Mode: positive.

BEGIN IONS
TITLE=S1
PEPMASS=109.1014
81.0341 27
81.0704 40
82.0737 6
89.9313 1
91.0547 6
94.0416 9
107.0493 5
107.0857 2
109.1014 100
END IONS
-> Best ion formula, uncertain: C8H13+. This scan alone may not settle the call. It comes off at 3 s.

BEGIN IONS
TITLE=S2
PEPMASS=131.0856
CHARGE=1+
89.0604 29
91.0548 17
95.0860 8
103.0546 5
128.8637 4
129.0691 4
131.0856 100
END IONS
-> Best ion formula, uncertain: C10H11+. The call may need more than this one scan. It comes off at 4 s.

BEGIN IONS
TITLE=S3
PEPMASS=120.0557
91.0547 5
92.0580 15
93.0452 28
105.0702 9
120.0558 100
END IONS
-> C6H6N3+; most likely C6H5N3 as [M+H]+. No structure assigned. It comes off at 4 s.

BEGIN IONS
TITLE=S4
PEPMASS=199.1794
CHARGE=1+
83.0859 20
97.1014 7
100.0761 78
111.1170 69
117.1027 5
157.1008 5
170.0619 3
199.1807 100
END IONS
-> Low-mass fragments fit 117.1027 C5H13N2O+, 111.1170 C8H15+, 100.0761 C5H10NO+, 97.1014 C7H13+, 83.0859 C6H11+. Formula: undetermined. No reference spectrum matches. It comes off at 5 s.

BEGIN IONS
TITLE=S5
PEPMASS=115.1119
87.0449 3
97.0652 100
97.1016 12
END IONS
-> Best ion formula, uncertain: C7H15O+. Much of the strong signal is not assigned to this ion. It comes off at 5 s.

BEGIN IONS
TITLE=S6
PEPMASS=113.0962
85.0289 2
85.0652 18 C5H9O+ (loss of C2H4)
93.0704 4
95.0496 44
95.0860 100 C7H11+ (loss of H2O)
113.0964 34 C7H13O+ (precursor)
END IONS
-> C7H13O+; most likely C7H12O as [M+H]+. No structure assigned. (p = 0.88). It comes off at 6 s.
Chance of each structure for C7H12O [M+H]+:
0.43 2-methylcyclohexanone, CC1CCCCC1=O
0.10 5-Methyl-5-hexen-2-one, C=C(C)CCC(C)=O
0.09 4-Heptenal, CCC=CCCC=O
0.09 hept-4-en-2-one, CCC=CCC(C)=O
0.04 5-methylhex-4-enal, CC(C)=CCCC=O
0.25 something else

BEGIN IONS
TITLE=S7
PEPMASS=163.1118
105.0340 12 C7H5O+ (loss of C4H10)
105.0702 11 C8H9+ (loss of C3H6O)
107.0859 11 C8H11+ (loss of C3H4O)
121.0648 21 C8H9O+ (loss of C3H6)
123.0806 12 C8H11O+ (loss of C3H4)
135.0441 12
135.0804 18 C9H11O+ (loss of C2H4)
145.0647 11
147.0806 16 C10H11O+ (loss of CH4)
163.1116 100 C11H15O+ (precursor)
END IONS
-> Best ion formula, uncertain: C11H15O+. The call may need more than this one scan. (p = 0.50). It comes off at 6 s.

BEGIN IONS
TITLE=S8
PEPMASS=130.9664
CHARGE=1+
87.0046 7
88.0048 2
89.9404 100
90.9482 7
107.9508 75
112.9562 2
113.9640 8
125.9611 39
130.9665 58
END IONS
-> Likely inorganic or metal-containing ion. (p = 0.80). It comes off at 10 s.

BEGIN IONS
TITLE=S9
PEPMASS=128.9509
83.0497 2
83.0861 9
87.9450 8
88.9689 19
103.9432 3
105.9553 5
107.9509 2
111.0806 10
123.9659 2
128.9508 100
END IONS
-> Formula: undetermined. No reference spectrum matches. It comes off at 10 s.

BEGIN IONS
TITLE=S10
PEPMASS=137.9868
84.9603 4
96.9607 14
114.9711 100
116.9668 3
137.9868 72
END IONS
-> Likely inorganic or metal-containing ion. (p = 0.80). It comes off at 10 s.

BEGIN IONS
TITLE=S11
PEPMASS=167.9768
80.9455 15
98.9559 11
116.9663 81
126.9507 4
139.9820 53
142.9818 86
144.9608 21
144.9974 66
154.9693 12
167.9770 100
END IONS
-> Likely inorganic or metal-containing ion. (p = 0.80). It comes off at 11 s.

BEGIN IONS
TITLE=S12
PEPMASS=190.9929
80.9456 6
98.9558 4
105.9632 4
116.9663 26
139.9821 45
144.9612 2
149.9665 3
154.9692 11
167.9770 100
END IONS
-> Likely inorganic or metal-containing ion. (p = 0.80). It comes off at 11 s.

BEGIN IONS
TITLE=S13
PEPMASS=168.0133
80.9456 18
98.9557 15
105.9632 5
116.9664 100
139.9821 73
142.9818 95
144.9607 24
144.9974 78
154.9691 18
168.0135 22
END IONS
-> Likely inorganic or metal-containing ion. (p = 0.80). It comes off at 12 s.

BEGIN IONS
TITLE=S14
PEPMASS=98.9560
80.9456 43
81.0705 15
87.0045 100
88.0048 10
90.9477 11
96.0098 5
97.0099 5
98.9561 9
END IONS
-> Precursor loses H2O to 80.9456. Formula: undetermined. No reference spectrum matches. It comes off at 12 s.

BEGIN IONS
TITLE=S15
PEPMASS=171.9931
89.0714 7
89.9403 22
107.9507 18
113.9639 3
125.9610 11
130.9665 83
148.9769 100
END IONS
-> Likely inorganic or metal-containing ion. (p = 0.80). It comes off at 12 s.

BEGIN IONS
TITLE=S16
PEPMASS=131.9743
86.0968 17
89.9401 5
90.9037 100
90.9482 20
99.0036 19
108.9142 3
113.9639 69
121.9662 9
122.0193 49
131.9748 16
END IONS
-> Likely inorganic or metal-containing ion. (p = 0.80). It comes off at 12 s.

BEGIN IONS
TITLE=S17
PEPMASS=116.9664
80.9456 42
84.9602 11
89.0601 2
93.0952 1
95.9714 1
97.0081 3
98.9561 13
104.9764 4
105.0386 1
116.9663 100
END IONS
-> Likely inorganic or metal-containing ion. (p = 0.80). It comes off at 12 s.

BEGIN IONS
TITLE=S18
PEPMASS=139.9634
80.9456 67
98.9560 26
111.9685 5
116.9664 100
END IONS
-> Likely inorganic or metal-containing ion. (p = 0.80). It comes off at 13 s.

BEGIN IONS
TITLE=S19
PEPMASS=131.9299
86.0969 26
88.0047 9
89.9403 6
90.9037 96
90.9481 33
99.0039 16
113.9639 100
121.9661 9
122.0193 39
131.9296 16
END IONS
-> Probably not a sample metabolite as such: iron adduct ion, FeC2H3NCl+. (p = 0.97). It comes off at 13 s.

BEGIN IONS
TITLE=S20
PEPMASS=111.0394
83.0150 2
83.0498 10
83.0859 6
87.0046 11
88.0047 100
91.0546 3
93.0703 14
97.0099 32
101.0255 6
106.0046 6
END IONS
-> Formula: undetermined. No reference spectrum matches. It comes off at 13 s.

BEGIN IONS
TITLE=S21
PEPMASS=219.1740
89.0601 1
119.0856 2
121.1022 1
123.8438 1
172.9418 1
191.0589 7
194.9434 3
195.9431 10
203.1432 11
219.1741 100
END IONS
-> [M+H-H2O]+ of C15H24O2; best candidate, uncertain: 3,5-Di-tert-butyl-4-hydroxybenzyl alcohol, CC(C)(C)c1cc(CO)cc(C(C)(C)C)c1O. It comes off at 14 s.

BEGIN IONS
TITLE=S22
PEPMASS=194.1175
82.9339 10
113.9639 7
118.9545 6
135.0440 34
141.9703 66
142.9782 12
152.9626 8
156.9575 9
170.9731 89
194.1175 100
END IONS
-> Best ion formula, uncertain: C11H16NO2+. The call may need more than this one scan. Much of the strong signal is not assigned to this ion. It comes off at 14 s.

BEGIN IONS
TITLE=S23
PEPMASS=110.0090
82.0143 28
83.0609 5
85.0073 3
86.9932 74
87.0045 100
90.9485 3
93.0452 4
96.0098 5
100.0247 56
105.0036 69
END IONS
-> Probably not a sample metabolite as such: magnesium adduct ion, MgC3H4NO2+. (p = 0.79). It comes off at 14 s.

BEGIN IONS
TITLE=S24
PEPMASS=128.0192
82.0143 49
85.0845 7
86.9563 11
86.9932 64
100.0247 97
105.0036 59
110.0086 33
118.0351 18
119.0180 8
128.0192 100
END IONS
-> Probably not a sample metabolite as such: magnesium adduct ion, MgC3H6NO3+. (p = 0.73). It comes off at 14 s.

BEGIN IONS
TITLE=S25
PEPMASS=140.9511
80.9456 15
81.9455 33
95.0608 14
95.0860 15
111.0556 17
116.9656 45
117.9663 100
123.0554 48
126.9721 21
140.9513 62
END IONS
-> Likely inorganic or metal-containing ion. (p = 0.80). It comes off at 14 s.

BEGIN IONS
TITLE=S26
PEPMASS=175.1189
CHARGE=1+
112.0760 2
112.0872 5 C5H10N3+ (loss of CH5NO2)
115.0867 5 C5H11N2O+ (loss of CH4N2O)
116.0708 54 C5H10NO2+ (loss of CH5N3)
130.0975 20 C5H12N3O+ (loss of CH3NO)
132.9583 17
150.9691 2
157.1083 5 C6H13N4O+ (loss of H2O)
158.0924 22 C6H12N3O2+ (loss of NH3)
175.1190 100 C6H15N4O2+ (precursor)
END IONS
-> [M+H]+ of C6H14N4O2, probably Arginine, NC(N)=NCCCC(N)C(=O)O. (p = 0.79). It comes off at 15 s.
Chance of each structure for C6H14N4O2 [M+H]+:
0.79 Arginine, NC(N)=NCCCC(N)C(=O)O
0.21 something else

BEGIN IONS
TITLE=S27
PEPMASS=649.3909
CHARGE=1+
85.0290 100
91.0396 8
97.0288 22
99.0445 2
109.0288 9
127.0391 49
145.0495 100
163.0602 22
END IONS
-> Low-mass fragments fit 127.0391 C6H7O3+, 109.0288 C6H5O2+, 97.0288 C5H5O2+, 91.0396 C3H7O3+, 85.0290 C4H5O2+. Candidate ion formulas, none certain: C34H58NaO10+ (93% of fragment height). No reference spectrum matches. It comes off at 17 s.

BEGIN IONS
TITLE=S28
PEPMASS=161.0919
84.0449 2
98.0605 9 C5H8NO+ (loss of CH5NO2)
101.0713 28 C4H9N2O+ (loss of C2H4O2)
102.0553 11 C4H8NO2+ (loss of C2H5NO)
115.0868 39 C5H11N2O+ (loss of CH2O2)
119.0817 4
143.0815 16 C6H11N2O2+ (loss of H2O)
144.0654 100 C6H10NO3+ (loss of NH3)
161.0920 27 C6H13N2O3+ (precursor)
END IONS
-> [M+H]+ of C6H12N2O3; best candidate, uncertain: 2-acetamido-4-aminobutanoic acid, CC(=O)NC(CCN)C(=O)O. (p = 0.59). It comes off at 17 s.
Chance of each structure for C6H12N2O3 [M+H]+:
0.59 2-acetamido-4-aminobutanoic acid, CC(=O)NC(CCN)C(=O)O
0.05 4-Acetamido-2-aminobutanoic acid, CC(=O)NCCC(N)C(=O)O
0.36 something else

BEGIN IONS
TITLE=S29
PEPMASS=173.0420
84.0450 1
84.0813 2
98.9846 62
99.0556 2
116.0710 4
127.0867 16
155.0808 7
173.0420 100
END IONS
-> Formula: undetermined. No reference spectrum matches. It comes off at 17 s.

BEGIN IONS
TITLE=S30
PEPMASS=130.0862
84.0449 56 C4H6NO+ (loss of C2H6O)
84.0813 100 C5H10N+ (loss of CH2O2)
130.0863 50 C6H12NO2+ (precursor)
END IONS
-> [M+H]+ of C6H11NO2; best candidate, uncertain: Pipecolic acid, O=C(O)C1CCCCN1. (p = 0.70). It comes off at 18 s.
Chance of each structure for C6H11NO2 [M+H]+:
0.70 Pipecolic acid, O=C(O)C1CCCCN1
0.30 something else

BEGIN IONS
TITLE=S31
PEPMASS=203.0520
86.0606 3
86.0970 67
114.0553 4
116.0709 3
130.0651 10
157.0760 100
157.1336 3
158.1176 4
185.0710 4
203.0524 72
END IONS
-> Low-mass fragments fit 157.0760 C10H9N2+, 130.0651 C9H8N+. Formula: undetermined. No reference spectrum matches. It comes off at 21 s.

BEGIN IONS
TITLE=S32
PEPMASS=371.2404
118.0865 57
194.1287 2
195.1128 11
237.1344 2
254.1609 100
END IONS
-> Low-mass fragments fit 118.0865 C5H12NO2+. Formula: undetermined. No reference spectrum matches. It comes off at 21 s.

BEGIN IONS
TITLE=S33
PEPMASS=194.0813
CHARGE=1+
80.9456 9
116.9664 25
135.0440 7 C8H7O2+ (loss of C2H5NO)
139.9820 7
141.9704 8
142.9818 21
148.0756 100 C9H10NO+ (loss of CH2O2)
165.0645 25
170.9732 12
194.0813 36 C10H12NO3+ (precursor)
END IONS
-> Best ion formula, uncertain: C10H12NO3+. (p = 0.89). It comes off at 22 s.

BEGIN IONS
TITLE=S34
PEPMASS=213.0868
86.0970 3
88.0762 4
110.0965 2
125.0710 37 C6H9N2O+ (loss of C3H4O3)
153.0657 14 C7H9N2O2+ (loss of C2H4O2)
185.1285 5
195.0763 100 C9H11N2O3+ (loss of H2O)
196.0794 4
213.0879 3 C9H13N2O4+ (precursor)
END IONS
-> [M+H]+ of C9H12N2O4; a weak lead is O=C(O)CC1NC(=O)C2CCCN2C1=O or something close to it. (p = 0.56). It comes off at 23 s.
Chance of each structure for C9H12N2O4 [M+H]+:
0.56 O=C(O)CC1NC(=O)C2CCCN2C1=O
0.44 something else

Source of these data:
Organism: Streptomyces albus
Instrument: Q Exactive
Study design: Streptomyces albus J1074 was grown on ISP2 agar for 6 days and extracted with butanol and methanol. An uninoculated ISP2 agar extract serves as the medium blank for metabolite profiling.
Preparation in this study: Grown on ISP2 agar 6 days; extracted with butanol or methanol; Q Exactive LC-MS/MS.
Medium: ISP2 agar
Time: 6 days
Strain: J1074
Project: Streptomyces albus J1074
